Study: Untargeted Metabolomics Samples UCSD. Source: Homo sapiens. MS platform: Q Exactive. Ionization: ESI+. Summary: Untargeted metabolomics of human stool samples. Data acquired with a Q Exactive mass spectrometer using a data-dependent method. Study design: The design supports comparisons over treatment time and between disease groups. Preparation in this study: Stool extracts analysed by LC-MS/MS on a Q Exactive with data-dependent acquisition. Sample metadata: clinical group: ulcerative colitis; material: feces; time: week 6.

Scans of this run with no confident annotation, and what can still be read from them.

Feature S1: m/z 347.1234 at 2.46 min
data = {72.081: (94, "C4H10N+"), 74.060: (69, "C3H8NO+"), 84.081: (218, "C5H10N+"), 86.096: (150, "C5H12N+"), 130.086: (62, "C6H12NO2+"), 138.055: (113, "C7H8NO2+"), 152.069: 63, 155.118: 62, 164.070: (107, "C9H10NO2+ (C8H9NO4 lost)"), 166.050: (82, "C8H8NO3+ (C9H11NO3 lost)"), 168.088: 599, 169.096: 408, 201.086: 89, 203.171: 58, 208.061: (183, "C10H10NO4+ (C7H9NO2 lost)"), 226.086: (61, "C14H12NO2+ (C3H7NO4 lost)"), 240.102: (122, "C15H14NO2+ (C2H5NO4 lost)"), 241.097: (131, "C14H13N2O2+ (C3H6O4 lost)"), 256.098: (61, "C15H14NO3+ (C2H5NO3 lost)"), 268.097: (125, "C16H14NO3+ (CH5NO3 lost)"), 269.092: (116, "C15H13N2O3+ (C2H6O3 lost)"), 284.092: (346, "C16H14NO4+ (CH5NO2 lost)"), 287.102: (193, "C15H15N2O4+ (C2H4O2 lost)"), 301.118: (229, "C16H17N2O4+ (CH2O2 lost)"), 312.086: (132, "C17H14NO5+ (H2O + NH3 lost)"), 329.111: 64, 330.096: (75, "C17H16NO6+ (NH3 lost)"), 347.124: (1000, "C17H19N2O6+ (precursor)")}
Interpretation: Ion formula C17H19N2O6+; adduct and structure open. Confidence 0.99.

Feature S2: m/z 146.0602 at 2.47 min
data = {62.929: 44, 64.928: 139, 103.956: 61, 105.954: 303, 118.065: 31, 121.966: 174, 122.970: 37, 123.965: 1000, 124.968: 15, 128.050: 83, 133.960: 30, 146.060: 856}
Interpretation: Best ion formula, uncertain: C9H8NO+. Much of the strong signal is not assigned to this ion.

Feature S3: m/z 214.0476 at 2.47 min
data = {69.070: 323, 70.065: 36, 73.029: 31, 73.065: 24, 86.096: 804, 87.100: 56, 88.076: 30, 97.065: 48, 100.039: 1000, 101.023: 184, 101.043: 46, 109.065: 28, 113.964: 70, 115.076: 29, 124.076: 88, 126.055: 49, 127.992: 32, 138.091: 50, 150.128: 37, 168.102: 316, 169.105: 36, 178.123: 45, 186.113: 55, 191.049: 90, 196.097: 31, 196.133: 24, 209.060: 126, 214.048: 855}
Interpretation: Best ion formula, uncertain: C10H9NNaO3+. Another ion of the same compound would help confirm this.

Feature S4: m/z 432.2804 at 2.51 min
data = {70.065: 53, 72.081: 39, 73.065: 15, 84.081: 26, 86.097: 63, 87.044: (55, "C4H7O2+"), 89.060: (1000, "C4H9O2+"), 90.063: 60, 91.891: 27, 116.071: 25, 120.081: 29, 129.102: 18, 130.086: 18, 131.071: 21, 133.086: (566, "C6H13O3+"), 134.090: 37, 159.091: 13, 175.097: 14, 177.112: (130, "C8H17O4+"), 221.138: 15, 273.123: 16, 283.176: 16, 299.281: 14, 332.858: 13, 371.227: 15, 399.772: 14, 415.254: (84, "C18H39O10+ (NH3 lost)"), 416.256: 31}
Interpretation: Likely Nonaethylene glycol, OCCOCCOCCOCCOCCOCCOCCOCCOCCO (C18H38O10, [M+NH4]+). Likely class: Organooxygen compounds. Confidence 0.86.
Possible structures for C18H38O10 [M+NH4]+ (probability): Nonaethylene glycol, OCCOCCOCCOCCOCCOCCOCCOCCOCCO 0.86 | none of these 0.14

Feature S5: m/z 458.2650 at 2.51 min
data = {70.065: (176, "C4H8N+"), 72.081: (1000, "C4H10N+"), 73.084: 82, 84.081: (138, "C5H10N+"), 86.096: (686, "C5H12N+"), 89.107: (312, "C4H13N2+"), 107.049: (51, "C7H7O+"), 120.081: (90, "C8H10N+"), 129.102: (47, "C6H13N2O+"), 131.118: (76, "C6H15N2O+"), 136.076: (53, "C8H10NO+"), 165.055: (52, "C9H9O3+"), 182.082: (60, "C9H12NO3+"), 205.134: (83, "C12H17N2O+"), 206.118: (469, "C12H16NO2+"), 207.121: 56, 222.112: (169, "C12H16NO3+"), 229.154: (55, "C11H21N2O3+"), 242.150: (108, "C11H20N3O3+"), 276.207: (70, "C16H26N3O+ (C9H10O4 lost)"), 277.191: (46, "C16H25N2O2+ (C9H11NO3 lost)"), 309.076: 129, 310.079: 112, 341.102: 101, 342.105: 112, 369.096: 81, 370.100: 104, 458.265: (224, "C25H36N3O5+ (precursor)")}
Interpretation: Likely formula C25H35N3O5 ([M+H]+, ion C25H36N3O5+). Likely class: Phenols. This scan alone may not settle the call. Confidence 0.92.
Possible structures for C25H35N3O5 [M+H]+ (probability): NCCCCN(CCCNC(=O)CCc1ccc(O)cc1)C(=O)CCc1ccc(O)c(O)c1 (in silico) 0.09 | NCCCCN(CCCNC(=O)CCc1ccc(O)c(O)c1)C(=O)CCc1ccc(O)cc1 (in silico) 0.05 | none of these 0.86

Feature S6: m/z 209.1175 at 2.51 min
data = {69.070: (105, "C5H9+ (C7H8O3 lost)"), 71.049: (187, "C4H7O+ (C8H10O2 lost)"), 79.054: (139, "C6H7+ (C6H10O3 lost)"), 84.960: 79, 85.028: (65, "C4H5O2+ (C8H12O lost)"), 87.044: (91, "C4H7O2+ (C8H10O lost)"), 91.054: (57, "C7H7+ (C5H10O3 lost)"), 93.070: (179, "C7H9+ (C5H8O3 lost)"), 105.070: (144, "C8H9+ (C4H8O3 lost)"), 107.049: (77, "C7H7O+ (C5H10O2 lost)"), 107.086: (324, "C8H11+ (C4H6O3 lost)"), 114.091: 117, 119.086: (56, "C9H11+ (C3H6O3 lost)"), 121.065: (219, "C8H9O+ (C4H8O2 lost)"), 121.101: (177, "C9H13+ (C3H4O3 lost)"), 124.076: 77, 131.086: (1000, "C10H11+ (C2H6O3 lost)"), 132.089: 122, 133.101: (100, "C10H13+ (C2H4O3 lost)"), 145.101: (328, "C11H13+ (CH2O2 + H2O lost)"), 149.096: (660, "C10H13O+ (C2H4O2 lost)"), 150.100: 68, 151.075: (57, "C9H11O2+ (C3H6O lost)"), 151.112: (55, "C10H15O+ (C2H2O2 lost)"), 153.055: (106, "C8H9O3+ (C4H8 lost)"), 163.112: (250, "C11H15O+ (CH2O2 lost)"), 191.107: (290, "C12H15O2+ (H2O lost)"), 209.117: (419, "C12H17O3+ (precursor)")}
Interpretation: [M+H-H2O]+ of C12H18O4; a weak lead is 12-hydroxyjasmonic acid, O=C(O)CC1CCC(=O)C1CC=CCCO or something close to it. Confidence 0.64.
Possible structures for C12H18O4 [M+H-H2O]+ (probability): 12-hydroxyjasmonic acid, O=C(O)CC1CCC(=O)C1CC=CCCO 0.23 | 4'-hydroxyjasmonic acid, CC(O)C=CCC1C(=O)CCC1CC(=O)O 0.06 | none of these 0.71

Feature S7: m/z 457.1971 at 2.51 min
data = {70.066: (87, "C4H8N+"), 72.081: (1000, "C4H10N+"), 84.081: (64, "C5H10N+"), 86.096: (242, "C5H12N+"), 89.107: (412, "C4H13N2+"), 116.071: (44, "C5H10NO2+"), 120.081: 29, 130.087: 30, 131.118: (56, "C6H15N2O+"), 136.076: 27, 151.039: (65, "C8H7O3+"), 182.082: 31, 205.133: 25, 206.118: (165, "C12H16NO2+"), 222.113: (53, "C12H16NO3+"), 229.156: 26, 242.150: 46, 281.081: (52, "C17H13O4+ (C7H16N2O3 lost)"), 309.075: (349, "C18H13O5+ (C6H16N2O2 lost)"), 310.080: 66, 313.108: (69, "C18H17O5+ (C6H12N2O2 lost)"), 315.134: (54, "C17H19N2O4+ (C7H10O3 lost)"), 316.137: 24, 326.079: 47, 341.102: (238, "C19H17O6+ (C5H12N2O lost)"), 342.105: 46, 369.097: (302, "C20H17O7+ (C4H12N2 lost)"), 370.100: 40}
Interpretation: Best ion formula, uncertain: C24H29N2O7+. Confidence 0.53.

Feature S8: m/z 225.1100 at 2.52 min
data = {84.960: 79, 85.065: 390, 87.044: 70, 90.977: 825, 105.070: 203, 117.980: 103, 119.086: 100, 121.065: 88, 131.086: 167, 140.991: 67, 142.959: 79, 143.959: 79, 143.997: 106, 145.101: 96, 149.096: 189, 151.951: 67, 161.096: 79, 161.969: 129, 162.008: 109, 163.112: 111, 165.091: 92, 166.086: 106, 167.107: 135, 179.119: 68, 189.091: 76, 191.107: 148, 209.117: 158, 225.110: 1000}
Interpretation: Ion formula C10H18NaO4+; adduct and structure open. Another ion of the same compound would help confirm this.

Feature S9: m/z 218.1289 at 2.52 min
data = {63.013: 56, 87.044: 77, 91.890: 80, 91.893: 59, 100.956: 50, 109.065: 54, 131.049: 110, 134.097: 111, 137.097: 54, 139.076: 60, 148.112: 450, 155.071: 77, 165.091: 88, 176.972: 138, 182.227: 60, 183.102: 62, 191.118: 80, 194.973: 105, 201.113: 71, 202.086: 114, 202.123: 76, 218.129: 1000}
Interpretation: Best ion formula, uncertain: C12H16N3O+. The call may need more than this one scan.

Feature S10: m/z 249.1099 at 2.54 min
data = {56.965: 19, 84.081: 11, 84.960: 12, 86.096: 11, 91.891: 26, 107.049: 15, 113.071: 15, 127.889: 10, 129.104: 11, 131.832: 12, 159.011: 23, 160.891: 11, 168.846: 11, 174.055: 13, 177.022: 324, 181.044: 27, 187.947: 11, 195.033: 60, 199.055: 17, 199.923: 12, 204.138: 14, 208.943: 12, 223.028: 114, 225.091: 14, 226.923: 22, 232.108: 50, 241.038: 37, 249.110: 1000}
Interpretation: Best ion formula, uncertain: C12H18NaO4+. This scan alone may not settle the call.

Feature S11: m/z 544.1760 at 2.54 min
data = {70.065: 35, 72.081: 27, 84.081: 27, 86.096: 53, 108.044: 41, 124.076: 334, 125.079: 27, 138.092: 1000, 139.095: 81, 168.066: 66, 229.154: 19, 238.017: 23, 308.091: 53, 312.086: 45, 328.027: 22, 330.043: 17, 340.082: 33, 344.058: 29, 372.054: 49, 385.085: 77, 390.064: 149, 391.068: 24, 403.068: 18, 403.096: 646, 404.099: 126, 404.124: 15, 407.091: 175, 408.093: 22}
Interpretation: Small ions: 168.066 C8H10NO3+, 138.092 C8H12NO+, 124.076 C7H10NO+, 86.096 C5H12N+. No confident formula. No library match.

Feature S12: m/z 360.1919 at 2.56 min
data = {60.045: 23, 70.065: (1000, "C4H8N+"), 71.069: 51, 72.081: (58, "C4H10N+"), 84.081: (41, "C5H10N+"), 86.097: (106, "C5H12N+"), 98.060: 39, 114.092: 17, 116.071: (200, "C5H10NO2+"), 120.081: (313, "C8H10N+"), 121.084: 19, 162.210: 18, 169.134: 33, 201.124: 30, 213.124: (506, "C10H17N2O3+ (C9H9NO lost)"), 214.127: 50, 217.133: (409, "C13H17N2O+ (C6H9NO3 lost)"), 218.137: 68, 227.174: 20, 229.155: 17, 245.128: (295, "C14H17N2O2+ (C5H9NO2 lost)"), 246.132: 25, 287.269: 129, 288.273: 70, 315.264: 91, 316.268: 54, 348.030: 18, 360.192: (84, "C19H26N3O4+ (precursor)")}
Interpretation: Likely Phe-Pro-Pro, NC(Cc1ccccc1)C(=O)N1CCCC1C(=O)N1CCCC1C(=O)O or a close isomer (C19H25N3O4, [M+H]+). Likely class: Polypeptides. Confidence 0.73.
Possible structures for C19H25N3O4 [M+H]+ (probability): Phe-Pro-Pro, NC(Cc1ccccc1)C(=O)N1CCCC1C(=O)N1CCCC1C(=O)O 0.73 | none of these 0.27

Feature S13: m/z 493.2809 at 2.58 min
data = {70.065: (59, "C4H8N+"), 72.081: (88, "C4H10N+"), 84.081: (237, "C5H10N+"), 86.096: (71, "C5H12N+"), 98.096: (503, "C6H12N+"), 100.076: (282, "C5H10NO+"), 112.112: (308, "C7H14N+"), 113.071: (102, "C5H9N2O+"), 119.049: (379, "C8H7O+"), 120.057: (234, "C8H8O+•"), 129.139: (235, "C7H17N2+"), 155.118: (923, "C8H15N2O+"), 156.121: 78, 169.133: (58, "C9H17N2O+"), 212.176: (158, "C11H22N3O+"), 214.192: (207, "C11H24N3O+"), 225.091: (57, "C15H13O2+"), 229.202: (339, "C11H25N4O+"), 251.070: (474, "C16H11O3+"), 252.074: 61, 253.086: (101, "C16H13O3+"), 265.086: (1000, "C17H13O3+"), 266.089: 168, 269.081: (60, "C16H13O4+"), 322.144: (94, "C20H20NO3+ (C8H17N3O lost)"), 450.237: 77, 464.254: (108, "C27H34N3O4+ (CH3N lost)"), 493.280: (966, "C28H37N4O4+ (precursor)")}
Interpretation: [M+H]+ of C28H36N4O4; a weak lead is O=C1C2c3cc(ccc3OC2c2ccc(O)cc2)C2CC(O)=NCCCN1CCCCNCCCN2 or something close to it. Confidence 0.51.
Possible structures for C28H36N4O4 [M+H]+ (probability): O=C1C2c3cc(ccc3OC2c2ccc(O)cc2)C2CC(O)=NCCCN1CCCCNCCCN2 0.37 | O=C1CC2NCCCNCCCCN(CCCN1)C(=O)C=Cc1ccc(O)c(c1)Oc1ccc2cc1 0.06 | O=C1CC2NCCCCNCCCN(CCCN1)C(=O)C1c3cc2ccc3OC1c1ccc(O)cc1 0.04 | O=C1CC2NCCCNCCCCN(CCCN1)C(=O)C1c3c(cccc32)OC1c1ccc(O)cc1 0.04 | none of these 0.49

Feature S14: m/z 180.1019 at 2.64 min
data = {55.055: (284, "C4H7+ (C6H7NO2 lost)"), 59.050: (40, "C3H7O+ (C7H7NO lost)"), 70.942: 87, 73.029: (42, "C3H5O2+ (C7H9N lost)"), 80.050: (849, "C5H6N+ (C5H8O2 lost)"), 81.053: 32, 83.049: (95, "C5H7O+ (C5H7NO lost)"), 88.952: 40, 89.060: 34, 94.065: (70, "C6H8N+ (C4H6O2 lost)"), 95.974: 31, 96.972: 81, 101.060: (498, "C5H9O2+ (C5H5N lost)"), 111.968: 530, 112.967: 95, 114.037: 129, 116.033: 87, 121.101: (85, "C9H13+ (CHNO2 lost)"), 123.081: (115, "C8H11O+ (C2H3NO lost)"), 129.979: 68, 139.964: 170, 140.962: 59, 150.091: (109, "C9H12NO+ (CH2O lost)"), 157.974: 57, 158.972: 43, 164.070: (51, "C9H10NO2+ (CH4 lost)"), 174.985: 36, 180.102: (1000, "C10H14NO2+ (precursor)")}
Interpretation: Best ion formula, uncertain: C10H14NO2+. Confidence 0.85.
Possible structures for C10H14NO2 [M]+ (probability): carboxybutylpyridinium, O=C(O)CCCC[n+]1ccccc1 0.20 | none of these 0.80

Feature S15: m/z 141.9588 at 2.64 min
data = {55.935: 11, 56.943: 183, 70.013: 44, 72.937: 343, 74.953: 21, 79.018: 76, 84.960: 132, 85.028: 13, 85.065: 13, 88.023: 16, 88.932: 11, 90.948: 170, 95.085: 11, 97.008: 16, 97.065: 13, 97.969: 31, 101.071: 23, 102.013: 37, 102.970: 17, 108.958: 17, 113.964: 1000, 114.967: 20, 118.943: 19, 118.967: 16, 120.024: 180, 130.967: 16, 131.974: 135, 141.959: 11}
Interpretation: Likely inorganic or metal-containing ion. Confidence 0.80.

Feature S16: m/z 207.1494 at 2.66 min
data = {84.960: 118, 120.081: (1000, "C8H10N+ (C4H9NO lost)"), 121.084: 42, 125.986: 45, 131.049: 16, 134.097: (259, "C9H12N+ (C3H7NO lost)"), 135.100: 26, 143.997: 36, 149.060: 14, 162.055: 13, 162.091: (124, "C10H12NO+ (C2H7N lost)"), 166.086: 262, 167.090: 13}
Interpretation: Best ion formula, uncertain: C12H19N2O+. Confidence 0.68.

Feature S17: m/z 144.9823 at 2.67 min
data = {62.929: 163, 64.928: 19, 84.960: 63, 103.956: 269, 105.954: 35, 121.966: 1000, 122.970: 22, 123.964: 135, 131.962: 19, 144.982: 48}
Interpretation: Likely inorganic or metal-containing ion. Confidence 0.80.

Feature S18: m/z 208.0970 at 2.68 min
data = {59.050: 16, 84.960: 276, 87.044: 14, 94.065: 19, 102.970: 28, 120.081: (1000, "C8H10N+ phenylalanine immonium"), 121.084: 88, 121.101: 15, 124.076: (41, "C7H10NO+ (C4H4O2 lost)"), 125.986: 80, 131.049: 21, 131.086: 39, 134.097: (117, "C9H12N+ (C2H2O3 lost)"), 135.100: 23, 143.997: 83, 145.101: 21, 148.112: 541, 149.060: 18, 149.096: 25, 149.115: 122, 162.055: 17, 162.091: (110, "C10H12NO+ (CH2O2 lost)"), 163.095: 17, 164.107: 21, 166.086: (275, "C9H12NO2+ (C2H2O lost)"), 167.089: 32, 191.107: 17, 192.102: 19}
Interpretation: Likely N-acetylphenylalanine, CC(=O)NC(Cc1ccccc1)C(=O)O (C11H13NO3, [M+H]+). Likely class: Carboxylic acids and derivatives. Confidence 0.88.
Possible structures for C11H13NO3 [M+H]+ (probability): N-acetylphenylalanine, CC(=O)NC(Cc1ccccc1)C(=O)O 0.88 | none of these 0.12

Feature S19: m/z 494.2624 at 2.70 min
data = {62.988: 53, 70.065: (171, "C4H8N+"), 72.081: (143, "C4H10N+"), 84.045: (57, "C4H6NO+"), 84.081: (170, "C5H10N+"), 86.096: (309, "C5H12N+"), 91.890: 66, 91.892: 101, 100.076: (127, "C5H10NO+"), 110.071: (141, "C5H8N3+"), 112.112: (150, "C7H14N+"), 120.081: (142, "C8H10N+"), 129.102: (73, "C6H13N2O+"), 143.118: (82, "C7H15N2O+"), 144.904: 61, 155.118: (120, "C8H15N2O+"), 173.129: (180, "C8H17N2O2+"), 179.052: 64, 326.407: 69, 373.255: 64, 466.271: 72, 494.262: (1000, "C26H37N3NaO5+ (precursor)")}
Interpretation: Likely formula C26H37N3O5 ([M+Na]+, ion C26H37N3NaO5+). Likely class: Phenols. Another ion of the same compound would help confirm this. Confidence 0.82.
